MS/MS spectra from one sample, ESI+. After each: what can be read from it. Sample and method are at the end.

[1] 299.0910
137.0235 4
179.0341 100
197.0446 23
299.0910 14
Ion formula probably C17H15O5+. (p = 0.51). RT 9.4 min.
Annotated peaks: 179.0341 = C9H7O4+; 197.0446 = C9H9O5+; 299.0910 = precursor

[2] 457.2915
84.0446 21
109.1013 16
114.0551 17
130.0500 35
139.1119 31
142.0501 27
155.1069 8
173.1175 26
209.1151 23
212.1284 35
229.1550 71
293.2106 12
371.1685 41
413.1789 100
Low-mass fragments fit 173.1175 C9H17O3+, 155.1069 C9H15O2+, 142.0501 C6H8NO3+, 139.1119 C9H15O+, 130.0500 C5H8NO3+, 114.0551 C5H8NO2+, 109.1013 C8H13+, 84.0446 C4H6NO+. Often a marker: 84.0446 (glutamate or glutamine fragment); isomers are possible. RT 9.3 min.

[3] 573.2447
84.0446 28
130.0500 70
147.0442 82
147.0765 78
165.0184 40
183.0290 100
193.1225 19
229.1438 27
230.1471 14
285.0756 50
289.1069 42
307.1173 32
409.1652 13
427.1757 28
Low-mass fragments fit 147.0765 C5H11N2O3+, 130.0500 C5H8NO3+, 84.0446 C4H6NO+. Often a marker: 84.0446 (glutamate or glutamine fragment); isomers are possible. Candidate ion formulas, none certain: C29H37N2O10+ (score 0.35, explains 97%). RT 9.3 min.

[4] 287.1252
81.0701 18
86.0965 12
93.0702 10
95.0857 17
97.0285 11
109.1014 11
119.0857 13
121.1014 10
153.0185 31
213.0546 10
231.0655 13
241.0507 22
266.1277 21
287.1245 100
Likely calcium adduct ion: CaC9H24N2O4Na+. (p = 0.51). RT 9.5 min.

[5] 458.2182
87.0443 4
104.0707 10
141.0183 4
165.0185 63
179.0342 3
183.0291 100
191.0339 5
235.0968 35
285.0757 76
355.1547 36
Ion formula probably C25H32NO7+. (p = 0.60). RT 9.0 min.
Annotated peaks: 87.0443 = C4H7O2+; 104.0707 = C4H10NO2+; 165.0185 = C8H5O4+; 183.0291 = C8H7O5+; 191.0339 = C10H7O4+; 235.0968 = C13H15O4+; 285.0757 = C16H13O5+; 355.1547 = C21H23O5+

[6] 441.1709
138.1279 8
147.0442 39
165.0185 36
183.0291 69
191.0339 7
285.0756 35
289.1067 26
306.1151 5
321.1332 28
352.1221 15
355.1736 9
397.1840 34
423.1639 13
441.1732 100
Low-mass fragments fit 138.1279 C9H16N+. RT 9.5 min.

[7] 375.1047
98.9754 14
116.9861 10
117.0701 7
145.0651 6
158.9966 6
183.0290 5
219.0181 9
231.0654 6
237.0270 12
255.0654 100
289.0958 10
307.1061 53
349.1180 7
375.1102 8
Ion formula probably C14H24KO9+. Another ion of the same compound would help confirm this. RT 9.4 min.

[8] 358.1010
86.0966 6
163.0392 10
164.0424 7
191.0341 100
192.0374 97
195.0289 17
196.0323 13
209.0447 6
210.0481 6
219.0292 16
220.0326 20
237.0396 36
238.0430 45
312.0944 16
Composition C19H17O7+; not identified further. The selected precursor is its M+1 isotope peak. RT 9.4 min.

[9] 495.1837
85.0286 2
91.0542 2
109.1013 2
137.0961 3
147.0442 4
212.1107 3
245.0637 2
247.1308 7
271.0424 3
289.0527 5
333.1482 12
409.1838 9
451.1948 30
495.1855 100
C22H32NaO11+; most likely C22H32O11 as [M+Na]+. No structure assigned. A better scan would help confirm this. (p = 0.89). RT 9.1 min.
Annotated peaks: 85.0286 = C4H5O2+; 91.0542 = C7H7+; 109.1013 = C8H13+; 137.0961 = C9H13O+; 147.0442 = C9H7O2+; 245.0637 = C8H14NaO7+; 247.1308 = C13H20NaO3+; 271.0424 = C9H12NaO8+; 289.0527 = C9H14NaO9+; 409.1838 = C19H30NaO8+; 451.1948 = C21H32NaO9+; 495.1855 = precursor

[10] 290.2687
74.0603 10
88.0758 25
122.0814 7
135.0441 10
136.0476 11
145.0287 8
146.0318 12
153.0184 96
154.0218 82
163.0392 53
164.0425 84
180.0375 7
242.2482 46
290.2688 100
Ion formula probably C16H36NO3+. A better scan would help confirm this. Much of the strong signal is not assigned to this ion. RT 9.5 min.

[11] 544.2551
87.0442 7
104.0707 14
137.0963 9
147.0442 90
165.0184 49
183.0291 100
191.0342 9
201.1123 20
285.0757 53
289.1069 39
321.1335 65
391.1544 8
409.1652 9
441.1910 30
Ion formula probably C29H38NO9+. (p = 0.70). RT 9.1 min.
Annotated peaks: 87.0442 = C4H7O2+; 104.0707 = C4H10NO2+; 137.0963 = C9H13O+; 147.0442 = C9H7O2+; 165.0184 = C8H5O4+; 183.0291 = C8H7O5+; 191.0342 = C10H7O4+; 201.1123 = C10H17O4+; 285.0757 = C16H13O5+; 289.1069 = C16H17O5+; 321.1335 = C17H21O6+; 409.1652 = C24H25O6+; 441.1910 = C25H29O7+

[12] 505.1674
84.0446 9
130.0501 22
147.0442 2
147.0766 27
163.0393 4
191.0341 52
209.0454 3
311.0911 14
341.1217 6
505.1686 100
Candidate ion formulas, none certain: C20H29N2O13+ (score 0.65, explains 94%). If right, neutral C20H28N2O13, [M+H]+. Under C20H29N2O13+: assigned ions: 311.0911 C18H15O5+, 209.0454 C10H9O5+, 191.0341 C10H7O4+, 163.0393 C9H7O3+, 147.0766 C5H11N2O3+, 130.0501 C5H8NO3+, 84.0446 C4H6NO+. RT 9.1 min.

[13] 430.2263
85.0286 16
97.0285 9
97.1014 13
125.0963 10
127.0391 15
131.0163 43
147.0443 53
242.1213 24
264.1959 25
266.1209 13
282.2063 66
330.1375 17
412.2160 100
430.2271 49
C21H36NO6S+; most likely C21H35NO6S as [M+H]+. No structure assigned. (p = 0.74). RT 9.5 min.
Annotated peaks: 85.0286 = C4H5O2+; 97.0285 = C5H5O2+; 97.1014 = C7H13+; 125.0963 = C8H13O+; 127.0391 = C6H7O3+; 131.0163 = C5H7O2S+; 147.0443 = C9H7O2+; 242.1213 = C12H20NO2S+; 264.1959 = C16H26NO2+; 266.1209 = C14H20NO2S+; 282.2063 = C16H28NO3+; 330.1375 = C15H24NO5S+; 412.2160 = C21H34NO5S+; 430.2271 = precursor

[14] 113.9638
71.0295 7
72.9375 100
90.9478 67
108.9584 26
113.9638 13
Likely iron adduct ion: FeC2H4NO+. (p = 0.97). RT 9.5 min.

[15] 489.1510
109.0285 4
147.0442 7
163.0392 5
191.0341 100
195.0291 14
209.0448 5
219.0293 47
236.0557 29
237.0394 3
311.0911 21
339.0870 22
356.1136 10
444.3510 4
Candidate ion formulas, none certain: C23H25N2O10+ (score 0.57, explains 97%). If right, neutral C23H24N2O10, [M+H]+. Under C23H25N2O10+: fragment formulas: 356.1136 C19H18NO6+, 339.0870 C19H15O6+, 311.0911 C18H15O5+, 236.0557 C11H10NO5+, 219.0293 C11H7O5+, 209.0448 C10H9O5+, 195.0291 C9H7O5+, 191.0341 C10H7O4+, 163.0392 C9H7O3+, 147.0442 C9H7O2+, 109.0285 C6H5O2+. RT 9.5 min.

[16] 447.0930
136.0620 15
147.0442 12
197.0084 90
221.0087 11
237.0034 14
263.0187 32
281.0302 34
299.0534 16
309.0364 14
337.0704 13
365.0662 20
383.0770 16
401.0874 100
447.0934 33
C21H19O11+; most likely C21H18O11 as [M+H]+. No structure assigned. (p = 0.83). RT 9.1 min.
Annotated peaks: 147.0442 = C9H7O2+; 197.0084 = C8H5O6+; 263.0187 = C12H7O7+; 281.0302 = C12H9O8+; 337.0704 = C19H13O6+; 365.0662 = C20H13O7+; 383.0770 = C20H15O8+; 401.0874 = C20H17O9+; 447.0934 = precursor

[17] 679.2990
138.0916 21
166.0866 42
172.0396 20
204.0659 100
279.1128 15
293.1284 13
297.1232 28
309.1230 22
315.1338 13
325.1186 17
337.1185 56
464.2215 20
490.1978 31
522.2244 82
[M+H]+ of C35H42N4O10; best candidate, uncertain: Hv-NCC-1, COC(=O)C1C(=O)c2c([nH]c(Cc3[nH]c(C=O)c(C)c3CCO)c2C)C1c1[nH]c(CC2NC(=O)C(C(O)CO)=C2C)c(C)c1CCC(=O)O. (p = 0.57). RT 8.9 min.
Annotated peaks: 138.0916 = C8H12NO+; 166.0866 = C9H12NO2+; 172.0396 = C10H6NO2+; 204.0659 = C11H10NO3+; 279.1128 = C17H15N2O2+; 293.1284 = C18H17N2O2+; 297.1232 = C17H17N2O3+; 309.1230 = C18H17N2O3+; 315.1338 = C17H19N2O4+; 325.1186 = C18H17N2O4+; 337.1185 = C19H17N2O4+; 490.1978 = C27H28N3O6+; 522.2244 = C28H32N3O7+
Ranked candidates for C35H42N4O10 [M+H]+: Hv-NCC-1, COC(=O)C1C(=O)c2c([nH]c(Cc3[nH]c(C=O)c(C)c3CCO)c2C)C1c1[nH]c(CC2NC(=O)C(C(O)CO)=C2C)c(C)c1CCC(=O)O, p=57%; other, p=43%

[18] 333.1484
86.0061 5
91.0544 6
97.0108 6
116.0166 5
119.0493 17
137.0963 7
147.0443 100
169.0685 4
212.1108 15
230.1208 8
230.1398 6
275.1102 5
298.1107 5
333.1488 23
C14H25N2O5S+; most likely C14H24N2O5S as [M+H]+. No structure assigned. (p = 0.85). RT 9.0 min.
Annotated peaks: 86.0061 = C3H4NS+; 91.0544 = C7H7+; 97.0108 = C5H5S+; 116.0166 = C4H6NOS+; 119.0493 = C8H7O+; 137.0963 = C9H13O+; 147.0443 = C9H7O2+; 169.0685 = C9H13OS+; 212.1108 = C11H18NOS+; 230.1208 = C11H20NO2S+; 230.1398 = C11H20NO4+; 298.1107 = C14H20NO4S+; 333.1488 = precursor
Ranked candidates for C14H24N2O5S [M+H]+: O=C(O)CCCCCCCC1NC(C(=O)NCC(=O)O)CS1 (in silico), p=20%; other, p=80%

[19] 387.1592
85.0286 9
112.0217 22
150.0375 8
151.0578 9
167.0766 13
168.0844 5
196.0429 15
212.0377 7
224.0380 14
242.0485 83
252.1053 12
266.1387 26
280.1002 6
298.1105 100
Low-mass fragments fit 85.0286 C4H5O2+. Candidate ion formulas, none certain: C17H27N2O6S+ (score 0.46, explains 98%). RT 9.1 min.

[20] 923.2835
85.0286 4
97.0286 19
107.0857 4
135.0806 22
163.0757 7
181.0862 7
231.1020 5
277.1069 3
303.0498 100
Ion formula probably C42H51O23+. (p = 0.66). RT 8.9 min.
Annotated peaks: 85.0286 = C4H5O2+; 97.0286 = C5H5O2+; 107.0857 = C8H11+; 135.0806 = C9H11O+; 163.0757 = C10H11O2+; 181.0862 = C10H13O3+; 231.1020 = C14H15O3+; 303.0498 = C15H11O7+

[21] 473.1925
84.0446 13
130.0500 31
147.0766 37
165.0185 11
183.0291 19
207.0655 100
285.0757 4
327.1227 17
Candidate ion formulas, none certain: C24H29N2O8+ (score 0.71, explains 95%). Under C24H29N2O8+: fragments: 327.1227 C19H19O5+, 285.0757 C16H13O5+, 207.0655 C11H11O4+, 183.0291 C8H7O5+, 165.0185 C8H5O4+, 147.0766 C5H11N2O3+, 130.0500 C5H8NO3+, 84.0446 C4H6NO+. RT 9.2 min.

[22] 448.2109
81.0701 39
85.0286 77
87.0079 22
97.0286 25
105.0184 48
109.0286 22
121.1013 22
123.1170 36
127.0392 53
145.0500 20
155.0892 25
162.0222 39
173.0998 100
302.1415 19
Ion formula probably C19H34N3O7S+. (p = 0.70). RT 9.0 min.
Annotated peaks: 81.0701 = C6H9+; 85.0286 = C4H5O2+; 87.0079 = C3H3O3+; 97.0286 = C5H5O2+; 105.0184 = C3H5O4+; 109.0286 = C6H5O2+; 121.1013 = C9H13+; 123.1170 = C9H15+; 127.0392 = C6H7O3+; 145.0500 = C6H9O4+; 155.0892 = C9H15S+; 162.0222 = C5H8NO3S+; 173.0998 = C9H17OS+; 302.1415 = C14H24NO4S+

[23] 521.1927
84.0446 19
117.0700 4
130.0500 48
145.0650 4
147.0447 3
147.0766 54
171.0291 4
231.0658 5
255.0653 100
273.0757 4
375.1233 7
Ion formula probably C28H29N2O8+. (p = 0.53). RT 9.3 min.
Annotated peaks: 84.0446 = C4H6NO+; 130.0500 = C5H8NO3+; 145.0650 = C10H9O+; 147.0766 = C5H11N2O3+; 231.0658 = C13H11O4+; 255.0653 = C15H11O4+; 273.0757 = C15H13O5+; 375.1233 = C23H19O5+

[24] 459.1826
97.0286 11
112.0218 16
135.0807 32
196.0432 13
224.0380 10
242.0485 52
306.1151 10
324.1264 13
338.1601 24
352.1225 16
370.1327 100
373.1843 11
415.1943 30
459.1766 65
Losses from the precursor: CO2 to 415.1943. Low-mass fragments fit 135.0807 C9H11O+, 97.0286 C5H5O2+. RT 8.9 min.

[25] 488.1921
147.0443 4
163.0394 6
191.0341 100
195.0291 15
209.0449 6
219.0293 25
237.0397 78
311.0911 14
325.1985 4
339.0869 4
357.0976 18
Candidate ion formulas, none certain: C25H30NO9+ (score 0.84, explains 93%). Under C25H30NO9+: main product ions: 357.0976 C19H17O7+, 339.0869 C19H15O6+, 311.0911 C18H15O5+, 237.0397 C11H9O6+, 219.0293 C11H7O5+, 209.0449 C10H9O5+, 195.0291 C9H7O5+, 191.0341 C10H7O4+, 163.0394 C9H7O3+. RT 9.1 min.

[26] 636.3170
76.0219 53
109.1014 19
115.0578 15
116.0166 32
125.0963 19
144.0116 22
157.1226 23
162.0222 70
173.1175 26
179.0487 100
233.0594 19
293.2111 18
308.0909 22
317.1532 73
C28H50N3O11S+; most likely C28H49N3O11S as [M+H]+. No structure assigned. Class: Carboxylic acids and derivatives. (p = 0.76). RT 9.5 min.
Annotated peaks: 76.0219 = C2H6NS+; 109.1014 = C8H13+; 115.0578 = C6H11S+; 116.0166 = C4H6NOS+; 125.0963 = C8H13O+; 144.0116 = C5H6NO2S+; 157.1226 = C9H17O2+; 162.0222 = C5H8NO3S+; 173.1175 = C9H17O3+; 293.2111 = C18H29O3+

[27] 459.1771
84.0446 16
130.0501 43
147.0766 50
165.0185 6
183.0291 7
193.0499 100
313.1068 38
C23H27N2O8+; most likely C23H26N2O8 as [M+H]+. No structure assigned. (p = 0.84). RT 9.0 min.
Annotated peaks: 84.0446 = C4H6NO+; 130.0501 = C5H8NO3+; 147.0766 = C5H11N2O3+; 165.0185 = C8H5O4+; 183.0291 = C8H7O5+; 193.0499 = C10H9O4+; 313.1068 = C18H17O5+

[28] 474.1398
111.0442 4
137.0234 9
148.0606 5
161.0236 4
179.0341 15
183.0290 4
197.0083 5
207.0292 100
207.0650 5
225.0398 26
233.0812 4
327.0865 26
Ion formula probably C23H24NO10+. (p = 0.82). RT 9.5 min.
Annotated peaks: 111.0442 = C6H7O2+; 137.0234 = C7H5O3+; 148.0606 = C5H10NO4+; 179.0341 = C9H7O4+; 183.0290 = C8H7O5+; 197.0083 = C8H5O6+; 207.0292 = C10H7O5+; 207.0650 = C11H11O4+; 225.0398 = C10H9O6+; 327.0865 = C18H15O6+

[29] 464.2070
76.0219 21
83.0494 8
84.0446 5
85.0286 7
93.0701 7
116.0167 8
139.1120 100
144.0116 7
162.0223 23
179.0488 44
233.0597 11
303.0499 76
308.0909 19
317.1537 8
Likely 4-hydroxynonenal glutathione, CCCCCC(O)C(CC=O)SCC(NC(=O)CCC(N)C(=O)O)C(=O)NCC(=O)O or a close isomer (C19H33N3O8S, [M+H]+). Class: Carboxylic acids and derivatives. (p = 0.84). RT 8.9 min.
Annotated peaks: 76.0219 = C2H6NS+; 83.0494 = C5H7O+; 84.0446 = C4H6NO+; 85.0286 = C4H5O2+; 93.0701 = C7H9+; 116.0167 = C4H6NOS+; 139.1120 = C9H15O+; 144.0116 = C5H6NO2S+; 162.0223 = C5H8NO3S+; 308.0909 = C10H18N3O6S+; 317.1537 = C14H25N2O4S+
Ranked candidates for C19H33N3O8S [M+H]+: GSHNA, CCCCCC1OC(O)CC1SCC(NC(=O)CCC(N)C(=O)O)C(=O)NCC(=O)O, p=26%; 4-hydroxynonenal glutathione, CCCCCC(O)C(CC=O)SCC(NC(=O)CCC(N)C(=O)O)C(=O)NCC(=O)O, p=19%; other, p=55%

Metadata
Sample origin: Solanum lycopersicum
Acquired on: Q Exactive
Material: Core
Extract: methanol-water (1:1)
Method: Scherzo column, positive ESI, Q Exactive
Data set: Tomato Endophyte Positive Mode
